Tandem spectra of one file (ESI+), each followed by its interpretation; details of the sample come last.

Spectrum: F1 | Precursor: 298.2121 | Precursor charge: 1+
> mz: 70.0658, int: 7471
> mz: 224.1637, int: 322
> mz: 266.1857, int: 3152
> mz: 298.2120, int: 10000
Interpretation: Neutral losses: CH4O to 266.1857. Low-mass fragments fit 70.0658 C4H8N+. Often a marker: 70.0658 (proline immonium); isomers are possible. Ranked ion formulas (unconfirmed): C15H28N3O3+ (score 0.22, explains 52%). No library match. Elutes at 1.7 min.

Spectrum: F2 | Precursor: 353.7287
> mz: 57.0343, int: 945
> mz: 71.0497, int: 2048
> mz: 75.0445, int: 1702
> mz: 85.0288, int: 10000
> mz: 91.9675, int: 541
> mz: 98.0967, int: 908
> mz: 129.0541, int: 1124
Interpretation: Low-mass fragments fit 98.0967 C6H12N+, 85.0288 C4H5O2+, 75.0445 C3H7O2+, 71.0497 C4H7O+, 57.0343 C3H5O+. No formula scored well. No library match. Elutes at 2.2 min.

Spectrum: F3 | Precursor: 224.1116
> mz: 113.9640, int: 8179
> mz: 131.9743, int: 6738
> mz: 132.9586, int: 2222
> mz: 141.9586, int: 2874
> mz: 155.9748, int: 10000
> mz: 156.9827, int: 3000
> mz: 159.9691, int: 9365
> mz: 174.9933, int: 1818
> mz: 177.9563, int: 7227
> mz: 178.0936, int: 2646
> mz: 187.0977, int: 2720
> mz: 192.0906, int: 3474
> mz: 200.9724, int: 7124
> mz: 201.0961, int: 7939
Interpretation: No formula scored well. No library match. Elutes at 3.3 min.

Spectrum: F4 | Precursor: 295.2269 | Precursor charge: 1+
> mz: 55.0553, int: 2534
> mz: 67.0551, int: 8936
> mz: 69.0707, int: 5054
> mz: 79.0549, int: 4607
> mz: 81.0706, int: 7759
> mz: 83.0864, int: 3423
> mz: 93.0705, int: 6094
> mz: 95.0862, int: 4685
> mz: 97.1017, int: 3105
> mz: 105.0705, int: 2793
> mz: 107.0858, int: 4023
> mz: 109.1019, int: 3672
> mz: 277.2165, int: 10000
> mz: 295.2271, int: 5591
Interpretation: Tentatively the lipid FA 18:3;O (C18H30O3, [M+H]+). Elutes at 3.8 min.
Annotated peaks: 55.0553: C4H7+; 67.0551: C5H7+; 69.0707: C5H9+; 79.0549: C6H7+; 81.0706: C6H9+; 83.0864: C6H11+; 93.0705: C7H9+; 95.0862: C7H11+; 97.1017: C7H13+; 105.0705: C8H9+; 107.0858: C8H11+; 109.1019: C8H13+; 277.2165: C18H29O2+ loss of H2O; 295.2271: C18H31O3+ (precursor)

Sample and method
Species: Solanum tuberosum
Acquired on: Orbitrap
Extract: methanol with 1% acetic acid
Material: tuber skin (periderm)
Repository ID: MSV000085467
